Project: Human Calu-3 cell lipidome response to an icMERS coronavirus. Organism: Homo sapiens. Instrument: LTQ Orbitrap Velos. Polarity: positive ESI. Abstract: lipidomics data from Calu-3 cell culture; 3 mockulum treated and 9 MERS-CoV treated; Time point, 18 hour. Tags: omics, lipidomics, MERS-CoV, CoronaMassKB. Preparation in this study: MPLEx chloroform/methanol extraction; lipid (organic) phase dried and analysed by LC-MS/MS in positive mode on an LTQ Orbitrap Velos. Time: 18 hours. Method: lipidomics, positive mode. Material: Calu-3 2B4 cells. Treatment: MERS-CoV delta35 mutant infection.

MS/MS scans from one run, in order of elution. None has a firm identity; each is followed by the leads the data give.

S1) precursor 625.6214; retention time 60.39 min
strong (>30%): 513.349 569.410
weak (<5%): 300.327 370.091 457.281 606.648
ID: Reads as inorganic or metal-containing ion. A better scan would help confirm this. Confidence 0.78.

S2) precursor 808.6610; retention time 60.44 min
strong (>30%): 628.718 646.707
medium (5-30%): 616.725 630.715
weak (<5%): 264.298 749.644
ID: The ion is C48H90NO8+. A better scan would help confirm this. Much of the strong signal is not assigned to this ion.

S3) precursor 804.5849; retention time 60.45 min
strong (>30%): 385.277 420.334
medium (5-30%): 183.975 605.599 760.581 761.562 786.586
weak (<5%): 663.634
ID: The ion is C47H83NO7P+. Class: Glycerophospholipids. A better scan would help confirm this. Confidence 0.98.
Fragment ions: 605.599 = C44H77+ loss of C3H6NO7P | 385.277 = C28H35N+•

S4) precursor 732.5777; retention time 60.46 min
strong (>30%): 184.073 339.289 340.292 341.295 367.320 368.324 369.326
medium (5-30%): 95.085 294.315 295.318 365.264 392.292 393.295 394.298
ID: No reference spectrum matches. Formula: undetermined. Fragments with one fitting formula: 95.085 C7H11+.

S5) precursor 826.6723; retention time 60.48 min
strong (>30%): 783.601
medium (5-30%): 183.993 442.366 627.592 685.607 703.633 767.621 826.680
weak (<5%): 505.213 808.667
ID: Best ion formula, uncertain: C48H92NO9+. Much of the strong signal is not assigned to this ion.

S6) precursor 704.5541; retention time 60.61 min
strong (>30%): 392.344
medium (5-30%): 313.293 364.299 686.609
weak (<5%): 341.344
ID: Best ion formula, uncertain: C39H79NO7P+. A better scan would help confirm this.

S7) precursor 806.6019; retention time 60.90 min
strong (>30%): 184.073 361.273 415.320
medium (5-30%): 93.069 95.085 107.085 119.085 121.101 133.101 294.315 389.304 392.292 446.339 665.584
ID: Best ion formula, uncertain: C47H85NO7P+. Confidence 0.69.
Fragment ions: 446.339 = C24H49NO4P+ | 415.320 = C27H43O3+ | 392.292 = C20H43NO4P+ | 389.304 = C25H41O3+ | 361.273 = C23H37O3+ | 294.315 = C20H40N+ | 184.073 = C5H15NO4P+ | 133.101 = C10H13+ | 121.101 = C9H13+ | 119.085 = C9H11+ | 107.085 = C8H11+ | 95.085 = C7H11+ | 93.069 = C7H9+

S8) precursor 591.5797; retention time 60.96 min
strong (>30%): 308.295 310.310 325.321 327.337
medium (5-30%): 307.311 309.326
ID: [M+H]+ of C38H74N2O2; a weak lead is N-[2-[[(Z)-octadec-9-enoyl]amino]ethyl]octadecanamide, CCCCCCCCC=CCCCCCCCC(=O)NCCNC(=O)CCCCCCCCCCCCCCCCC or something close to it. Class: Fatty Acyls. Confidence 0.64.
Fragment ions: 327.337 = C20H43N2O+ | 325.321 = C20H41N2O+ | 310.310 = C20H40NO+ | 309.326 = C20H41N2+ | 308.295 = C20H38NO+ | 307.311 = C20H39N2+
Ranked candidates for C38H74N2O2 [M+H]+: 0.64 N-[2-[[(Z)-octadec-9-enoyl]amino]ethyl]octadecanamide, CCCCCCCCC=CCCCCCCCC(=O)NCCNC(=O)CCCCCCCCCCCCCCCCC | 0.36 something else

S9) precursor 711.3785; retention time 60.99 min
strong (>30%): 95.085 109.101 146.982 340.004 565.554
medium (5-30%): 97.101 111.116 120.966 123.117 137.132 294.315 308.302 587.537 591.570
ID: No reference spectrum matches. Formula: undetermined. Fragments with one fitting formula: 137.132 C10H17+, 123.117 C9H15+, 111.116 C8H15+, 109.101 C8H13+, 97.101 C7H13+, 95.085 C7H11+.

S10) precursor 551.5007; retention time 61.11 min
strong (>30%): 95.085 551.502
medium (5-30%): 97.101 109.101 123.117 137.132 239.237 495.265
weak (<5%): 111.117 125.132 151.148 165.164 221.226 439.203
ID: The ion is C35H67O4+. Class: Glycerolipids. Confidence 1.00.
Fragment ions: 551.502 = C35H67O4+ (precursor) | 239.237 = C16H31O+ | 221.226 = C16H29+ | 165.164 = C12H21+ | 151.148 = C11H19+ | 137.132 = C10H17+ | 125.132 = C9H17+ | 123.117 = C9H15+ | 111.117 = C8H15+ | 109.101 = C8H13+ | 97.101 = C7H13+ | 95.085 = C7H11+

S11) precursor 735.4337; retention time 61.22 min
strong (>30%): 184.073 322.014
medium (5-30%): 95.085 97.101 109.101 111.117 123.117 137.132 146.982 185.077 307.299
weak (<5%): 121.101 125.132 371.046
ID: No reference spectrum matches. Formula: undetermined. Fragments with one fitting formula: 137.132 C10H17+, 123.117 C9H15+, 111.117 C8H15+, 109.101 C8H13+, 97.101 C7H13+, 95.085 C7H11+.

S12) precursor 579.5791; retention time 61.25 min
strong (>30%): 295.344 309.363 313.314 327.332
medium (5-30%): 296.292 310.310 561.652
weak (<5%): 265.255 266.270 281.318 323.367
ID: The ion is C37H75N2O2+. A better scan would help confirm this. Much of the strong signal is not assigned to this ion.

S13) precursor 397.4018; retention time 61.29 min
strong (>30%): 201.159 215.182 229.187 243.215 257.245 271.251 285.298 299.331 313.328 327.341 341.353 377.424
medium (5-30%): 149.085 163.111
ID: Best ion formula, uncertain: C26H53O2+. Much of the strong signal is not assigned to this ion.

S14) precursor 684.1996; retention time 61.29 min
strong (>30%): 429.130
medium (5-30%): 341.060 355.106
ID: Reads as siloxane background ion. A better scan would help confirm this. Confidence 0.93.

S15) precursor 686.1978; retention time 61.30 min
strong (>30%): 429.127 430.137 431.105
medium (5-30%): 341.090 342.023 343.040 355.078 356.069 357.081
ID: Reads as siloxane background ion. A better scan would help confirm this. Confidence 0.93.

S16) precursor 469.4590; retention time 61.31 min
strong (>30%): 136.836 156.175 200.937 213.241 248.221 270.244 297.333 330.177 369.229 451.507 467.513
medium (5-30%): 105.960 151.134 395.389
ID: Best ion formula, uncertain: C30H61O3+. A better scan would help confirm this.

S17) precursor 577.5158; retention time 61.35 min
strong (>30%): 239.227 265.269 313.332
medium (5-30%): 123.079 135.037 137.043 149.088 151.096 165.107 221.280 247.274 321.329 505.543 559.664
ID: The ion is C37H69O4+. A better scan would help confirm this. Much of the strong signal is not assigned to this ion.

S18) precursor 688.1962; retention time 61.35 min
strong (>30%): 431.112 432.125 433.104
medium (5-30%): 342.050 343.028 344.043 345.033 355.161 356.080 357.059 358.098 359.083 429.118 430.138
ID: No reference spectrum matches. Formula candidates: C34H35NNaO13+ (98% of fragment height).

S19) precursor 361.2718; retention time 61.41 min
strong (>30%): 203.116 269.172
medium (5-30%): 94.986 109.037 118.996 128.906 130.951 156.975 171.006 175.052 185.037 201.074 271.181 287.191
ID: The ion is C23H37O3+. A better scan would help confirm this. Much of the strong signal is not assigned to this ion.

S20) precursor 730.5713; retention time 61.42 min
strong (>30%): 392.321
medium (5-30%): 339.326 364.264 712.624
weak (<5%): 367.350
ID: Best ion formula, uncertain: C41H81NO7P+. Class: Glycerophospholipids. A better scan would help confirm this. Confidence 0.90.
Fragment ions: 364.264 = C25H34NO+ | 339.326 = C22H43O2+

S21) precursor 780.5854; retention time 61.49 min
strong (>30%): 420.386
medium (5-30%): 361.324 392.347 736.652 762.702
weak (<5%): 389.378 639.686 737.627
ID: The ion is C45H83NO7P+. Class: Glycerophospholipids. A better scan would help confirm this. Confidence 0.98.
Fragment ions: 389.378 = C27H49O+

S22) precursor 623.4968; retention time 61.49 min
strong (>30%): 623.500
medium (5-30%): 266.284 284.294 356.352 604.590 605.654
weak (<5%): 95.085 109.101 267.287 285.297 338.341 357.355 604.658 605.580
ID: Best ion formula, uncertain: C39H68NaO4+. Another ion of the same compound would help confirm this.

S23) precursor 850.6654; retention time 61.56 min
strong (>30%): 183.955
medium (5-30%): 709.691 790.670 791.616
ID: Best ion formula, uncertain: C50H93NO7P+. A better scan would help confirm this. Confidence 0.78.

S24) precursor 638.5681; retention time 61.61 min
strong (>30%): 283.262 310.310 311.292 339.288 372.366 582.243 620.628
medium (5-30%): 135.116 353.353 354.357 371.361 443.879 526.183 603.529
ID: The ion is C39H76NO5+.

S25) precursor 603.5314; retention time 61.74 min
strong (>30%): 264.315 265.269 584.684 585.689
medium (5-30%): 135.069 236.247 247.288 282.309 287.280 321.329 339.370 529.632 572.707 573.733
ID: Best ion formula, uncertain: C39H71O4+. A better scan would help confirm this. Much of the strong signal is not assigned to this ion.

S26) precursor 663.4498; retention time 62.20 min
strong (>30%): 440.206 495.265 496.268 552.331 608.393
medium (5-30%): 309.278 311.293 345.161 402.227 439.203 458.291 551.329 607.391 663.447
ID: [M+H]+ of C42H63O4P, probably Tris(2,4-di-tert-butylphenyl)phosphate, CC(C)(C)c1ccc(OP(=O)(Oc2ccc(C(C)(C)C)cc2C(C)(C)C)Oc2ccc(C(C)(C)C)cc2C(C)(C)C)c(C(C)(C)C)c1.

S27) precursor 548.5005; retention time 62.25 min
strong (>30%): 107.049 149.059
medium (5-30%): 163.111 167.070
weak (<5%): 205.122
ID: [M+NH4]+ of C35H62O3; probably Irganox 1076, CCCCCCCCCCCCCCCCCCOC(=O)CCc1cc(C(C)(C)C)c(O)c(C(C)(C)C)c1 or a near isomer. Class: Fatty Acyls. Confidence 0.82.
Fragment ions: 167.070 = C9H11O3+ | 163.111 = C11H15O+ | 149.059 = C9H9O2+ | 107.049 = C7H7O+
Ranked candidates for C35H62O3 [M+NH4]+: 0.82 Irganox 1076, CCCCCCCCCCCCCCCCCCOC(=O)CCc1cc(C(C)(C)C)c(O)c(C(C)(C)C)c1 | 0.18 something else

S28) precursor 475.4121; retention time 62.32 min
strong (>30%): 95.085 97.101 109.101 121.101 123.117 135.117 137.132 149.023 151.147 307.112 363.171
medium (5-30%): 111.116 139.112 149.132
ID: Best ion formula, uncertain: C31H55O3+. A better scan would help confirm this. Confidence 0.73.
Fragment ions: 149.132 = C11H17+ | 139.112 = C9H15O+ | 137.132 = C10H17+ | 135.117 = C10H15+ | 123.117 = C9H15+ | 121.101 = C9H13+ | 111.116 = C8H15+ | 109.101 = C8H13+ | 97.101 = C7H13+ | 95.085 = C7H11+

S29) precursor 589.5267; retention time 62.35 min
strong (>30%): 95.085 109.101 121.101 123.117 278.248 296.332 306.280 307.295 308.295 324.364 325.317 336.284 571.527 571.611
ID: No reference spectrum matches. Formula: undetermined. Fragments with one fitting formula: 123.117 C9H15+, 121.101 C9H13+, 109.101 C8H13+, 95.085 C7H11+.
